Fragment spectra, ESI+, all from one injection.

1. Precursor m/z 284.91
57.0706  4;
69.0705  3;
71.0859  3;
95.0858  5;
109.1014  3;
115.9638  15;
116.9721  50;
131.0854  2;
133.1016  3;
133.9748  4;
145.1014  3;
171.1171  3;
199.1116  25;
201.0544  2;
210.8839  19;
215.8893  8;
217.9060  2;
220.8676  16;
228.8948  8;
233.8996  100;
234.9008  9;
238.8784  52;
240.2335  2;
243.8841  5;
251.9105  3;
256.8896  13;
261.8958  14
Reads as inorganic or metal-containing ion. tR 6.5 min.

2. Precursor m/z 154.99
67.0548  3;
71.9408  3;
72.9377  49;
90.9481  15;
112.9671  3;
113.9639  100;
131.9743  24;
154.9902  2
Reads as inorganic or metal-containing ion. tR 6.5 min.

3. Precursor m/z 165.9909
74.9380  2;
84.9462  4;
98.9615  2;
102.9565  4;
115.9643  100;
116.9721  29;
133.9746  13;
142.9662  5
Reads as inorganic or metal-containing ion. tR 6.6 min.

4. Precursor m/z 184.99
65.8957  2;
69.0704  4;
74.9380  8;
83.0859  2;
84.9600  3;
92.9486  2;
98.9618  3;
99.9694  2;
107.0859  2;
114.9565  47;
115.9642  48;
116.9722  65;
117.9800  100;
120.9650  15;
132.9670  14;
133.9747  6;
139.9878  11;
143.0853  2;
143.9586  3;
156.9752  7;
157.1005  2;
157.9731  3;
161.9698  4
Reads as inorganic or metal-containing ion. tR 6.6 min.

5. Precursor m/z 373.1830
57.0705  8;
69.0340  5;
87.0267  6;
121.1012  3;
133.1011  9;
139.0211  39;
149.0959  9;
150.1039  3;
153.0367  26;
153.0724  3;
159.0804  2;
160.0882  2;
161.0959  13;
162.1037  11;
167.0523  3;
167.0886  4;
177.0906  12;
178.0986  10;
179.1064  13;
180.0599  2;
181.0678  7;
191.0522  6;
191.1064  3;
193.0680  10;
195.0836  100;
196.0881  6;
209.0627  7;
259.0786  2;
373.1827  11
By mass alone: 161.0959 C11H13O+, 149.0959 C10H13O+, 133.1011 C10H13+, 69.0340 C4H5O+. No confident formula. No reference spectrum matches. tR 6.6 min.

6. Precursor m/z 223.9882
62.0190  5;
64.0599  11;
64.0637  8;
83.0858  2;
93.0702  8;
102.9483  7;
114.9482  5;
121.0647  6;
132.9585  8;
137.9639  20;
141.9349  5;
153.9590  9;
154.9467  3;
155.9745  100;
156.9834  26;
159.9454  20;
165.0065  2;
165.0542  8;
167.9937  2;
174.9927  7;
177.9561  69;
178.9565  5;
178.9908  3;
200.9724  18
Reads as inorganic or metal-containing ion. tR 6.6 min.

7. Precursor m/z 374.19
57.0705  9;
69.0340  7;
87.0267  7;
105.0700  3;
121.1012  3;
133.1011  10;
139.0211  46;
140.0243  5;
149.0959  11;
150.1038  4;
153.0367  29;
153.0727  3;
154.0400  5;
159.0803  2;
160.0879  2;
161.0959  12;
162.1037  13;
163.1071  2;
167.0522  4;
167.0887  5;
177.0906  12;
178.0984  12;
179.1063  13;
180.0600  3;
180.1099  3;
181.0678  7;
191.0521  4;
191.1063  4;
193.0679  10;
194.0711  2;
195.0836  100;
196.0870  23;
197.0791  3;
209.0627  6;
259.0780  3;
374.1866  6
By mass alone: 161.0959 C11H13O+, 149.0959 C10H13O+, 133.1011 C10H13+, 69.0340 C4H5O+. No confident formula. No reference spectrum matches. tR 6.6 min.

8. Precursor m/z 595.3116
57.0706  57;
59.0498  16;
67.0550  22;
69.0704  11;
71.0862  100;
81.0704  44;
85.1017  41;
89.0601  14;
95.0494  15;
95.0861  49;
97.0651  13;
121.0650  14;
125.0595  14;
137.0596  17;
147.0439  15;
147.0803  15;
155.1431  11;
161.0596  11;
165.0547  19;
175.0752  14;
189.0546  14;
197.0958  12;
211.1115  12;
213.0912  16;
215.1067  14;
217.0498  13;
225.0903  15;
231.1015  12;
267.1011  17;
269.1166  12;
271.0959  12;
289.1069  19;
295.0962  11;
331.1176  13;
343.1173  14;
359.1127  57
By mass alone: 155.1431 C10H19O+, 147.0803 C10H11O+, 125.0595 C7H9O2+, 121.0650 C8H9O+, 97.0651 C6H9O+, 95.0861 C7H11+, 95.0494 C6H7O+, 89.0601 C4H9O2+, 85.1017 C6H13+, 81.0704 C6H9+, 69.0704 C5H9+. No confident formula. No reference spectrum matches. tR 6.6 min.

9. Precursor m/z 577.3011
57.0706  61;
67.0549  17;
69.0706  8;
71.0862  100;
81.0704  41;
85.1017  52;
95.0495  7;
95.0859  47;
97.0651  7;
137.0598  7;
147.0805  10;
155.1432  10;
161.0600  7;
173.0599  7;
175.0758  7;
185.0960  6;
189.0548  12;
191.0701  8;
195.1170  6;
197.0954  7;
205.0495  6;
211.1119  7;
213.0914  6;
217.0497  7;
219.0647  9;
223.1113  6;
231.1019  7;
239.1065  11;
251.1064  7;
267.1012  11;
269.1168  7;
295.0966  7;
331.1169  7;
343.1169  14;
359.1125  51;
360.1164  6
By mass alone: 155.1432 C10H19O+, 97.0651 C6H9O+, 95.0859 C7H11+, 95.0495 C6H7O+, 85.1017 C6H13+, 81.0704 C6H9+. No confident formula. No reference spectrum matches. tR 6.6 min.

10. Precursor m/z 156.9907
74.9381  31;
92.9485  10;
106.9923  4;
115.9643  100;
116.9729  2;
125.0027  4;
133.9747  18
Reads as inorganic or metal-containing ion. tR 6.6 min.

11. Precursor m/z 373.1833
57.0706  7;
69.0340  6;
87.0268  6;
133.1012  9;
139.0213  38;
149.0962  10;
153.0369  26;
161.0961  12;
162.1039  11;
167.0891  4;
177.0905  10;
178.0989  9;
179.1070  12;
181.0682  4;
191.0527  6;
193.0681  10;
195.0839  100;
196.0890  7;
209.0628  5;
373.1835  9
By mass alone: 149.0962 C10H13O+, 133.1012 C10H13+, 69.0340 C4H5O+. No confident formula. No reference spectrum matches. tR 6.6 min.

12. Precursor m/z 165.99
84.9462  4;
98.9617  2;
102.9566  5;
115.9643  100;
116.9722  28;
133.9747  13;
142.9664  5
Reads as inorganic or metal-containing ion. tR 6.6 min.

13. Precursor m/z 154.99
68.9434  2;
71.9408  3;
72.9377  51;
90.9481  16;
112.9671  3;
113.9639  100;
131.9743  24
Reads as inorganic or metal-containing ion. tR 6.6 min.

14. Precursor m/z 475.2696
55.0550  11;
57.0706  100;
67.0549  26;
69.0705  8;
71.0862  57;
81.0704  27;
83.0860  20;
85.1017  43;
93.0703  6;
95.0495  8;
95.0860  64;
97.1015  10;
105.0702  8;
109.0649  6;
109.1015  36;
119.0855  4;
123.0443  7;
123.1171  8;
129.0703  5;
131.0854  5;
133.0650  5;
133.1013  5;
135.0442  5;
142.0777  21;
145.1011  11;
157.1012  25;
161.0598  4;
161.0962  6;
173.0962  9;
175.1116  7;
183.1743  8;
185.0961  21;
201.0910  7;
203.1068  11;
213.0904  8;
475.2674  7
By mass alone: 157.1012 C12H13+, 145.1011 C11H13+, 133.1013 C10H13+, 131.0854 C10H11+, 129.0703 C10H9+, 123.1171 C9H15+, 123.0443 C7H7O2+, 109.1015 C8H13+, 109.0649 C7H9O+, 105.0702 C8H9+, 97.1015 C7H13+, 95.0860 C7H11+, 95.0495 C6H7O+, 93.0703 C7H9+, 85.1017 C6H13+, 83.0860 C6H11+, 81.0704 C6H9+. No confident formula. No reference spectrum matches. tR 6.6 min.

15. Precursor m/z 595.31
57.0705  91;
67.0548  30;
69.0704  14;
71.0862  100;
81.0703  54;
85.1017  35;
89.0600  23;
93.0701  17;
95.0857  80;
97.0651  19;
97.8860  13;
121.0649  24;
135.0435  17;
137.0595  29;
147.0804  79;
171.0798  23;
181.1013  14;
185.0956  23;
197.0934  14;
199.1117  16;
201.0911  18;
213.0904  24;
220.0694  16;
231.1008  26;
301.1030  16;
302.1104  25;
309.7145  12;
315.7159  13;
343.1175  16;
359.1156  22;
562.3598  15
By mass alone: 121.0649 C8H9O+, 97.0651 C6H9O+, 95.0857 C7H11+, 93.0701 C7H9+, 89.0600 C4H9O2+, 85.1017 C6H13+, 81.0703 C6H9+, 69.0704 C5H9+, 67.0548 C5H7+. Often a marker: 89.0600 (polyethylene glycol unit); isomers are possible. No confident formula. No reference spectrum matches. tR 6.7 min.

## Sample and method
Organism: Euphorbiaceae
MS platform: Q-Exactive Plus
Study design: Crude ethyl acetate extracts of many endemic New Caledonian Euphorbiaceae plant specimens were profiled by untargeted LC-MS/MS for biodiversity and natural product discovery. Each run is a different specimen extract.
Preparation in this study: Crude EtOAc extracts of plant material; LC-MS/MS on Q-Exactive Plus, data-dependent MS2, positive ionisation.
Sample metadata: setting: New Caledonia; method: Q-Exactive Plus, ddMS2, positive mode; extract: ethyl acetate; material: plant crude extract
Project: New Caledonian Euphorbiaceae part2
Repository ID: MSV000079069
